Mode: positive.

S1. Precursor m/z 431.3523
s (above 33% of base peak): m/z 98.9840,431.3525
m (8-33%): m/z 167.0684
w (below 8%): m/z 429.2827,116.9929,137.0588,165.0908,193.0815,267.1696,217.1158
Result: Best ion formula, uncertain: C28H47O3+. A better scan would help confirm this. Much of the strong signal is not assigned to this ion. Observed at 9.2 min.

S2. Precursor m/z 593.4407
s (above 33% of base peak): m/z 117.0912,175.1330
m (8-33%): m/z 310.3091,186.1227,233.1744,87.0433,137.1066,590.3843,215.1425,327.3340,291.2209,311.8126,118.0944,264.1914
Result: Low-mass fragments fit 137.1066 C8H13N2+, 117.0912 C6H13O2+, 87.0433 C4H7O2+. Formula: undetermined. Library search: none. Observed at 9.1 min.

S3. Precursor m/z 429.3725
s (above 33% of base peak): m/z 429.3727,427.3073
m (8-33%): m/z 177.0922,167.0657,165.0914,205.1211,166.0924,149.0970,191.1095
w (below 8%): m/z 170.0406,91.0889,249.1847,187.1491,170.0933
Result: Best ion formula, uncertain: C29H49O2+. Observed at 9.1 min.

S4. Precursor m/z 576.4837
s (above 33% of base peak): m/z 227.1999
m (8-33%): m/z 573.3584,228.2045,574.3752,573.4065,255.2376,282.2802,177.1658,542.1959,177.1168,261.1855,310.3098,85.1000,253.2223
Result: Best ion formula, uncertain: C32H66NO7+. Observed at 9.2 min.

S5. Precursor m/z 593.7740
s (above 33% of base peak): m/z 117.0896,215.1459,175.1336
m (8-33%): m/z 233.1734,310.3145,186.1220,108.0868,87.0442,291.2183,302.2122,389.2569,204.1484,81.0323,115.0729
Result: Low-mass fragments fit 87.0442 C4H7O2+. Formula: undetermined. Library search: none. Observed at 9.2 min.

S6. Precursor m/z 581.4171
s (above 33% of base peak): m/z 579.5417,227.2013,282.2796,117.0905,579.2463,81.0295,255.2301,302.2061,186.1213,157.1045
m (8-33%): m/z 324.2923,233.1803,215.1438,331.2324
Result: Best ion formula, uncertain: C35H58NaO5+. Another ion of the same compound would help confirm this. Much of the strong signal is not assigned to this ion. Observed at 9.0 min.

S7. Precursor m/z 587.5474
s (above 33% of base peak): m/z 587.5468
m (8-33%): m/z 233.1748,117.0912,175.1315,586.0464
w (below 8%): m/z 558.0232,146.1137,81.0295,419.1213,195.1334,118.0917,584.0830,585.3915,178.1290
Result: Best ion formula, uncertain: C36H72N2NaO2+. Another ion of the same compound would help confirm this. Observed at 9.1 min.

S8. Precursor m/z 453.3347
s (above 33% of base peak): m/z 453.3340 [precursor],187.0385 [C11H7O3+]
m (8-33%): m/z 267.1707,98.9831,252.1015,451.3926
w (below 8%): m/z 156.0108,205.0560,116.9908,450.4589,355.7942,437.3571,123.0795 [C8H11O+],209.1825
Result: The ion is C30H45O3+. A better scan would help confirm this. (p = 0.92). Observed at 9.2 min.

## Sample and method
Species: Homo sapiens
Instrument: maXis
Preparation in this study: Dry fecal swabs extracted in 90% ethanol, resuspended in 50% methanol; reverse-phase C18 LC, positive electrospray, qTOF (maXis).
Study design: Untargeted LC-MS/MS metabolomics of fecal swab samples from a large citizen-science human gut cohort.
Material: feces
Extract: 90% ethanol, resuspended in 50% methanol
Study: AmericanGut3K dataset
Keywords: Fecal
Repository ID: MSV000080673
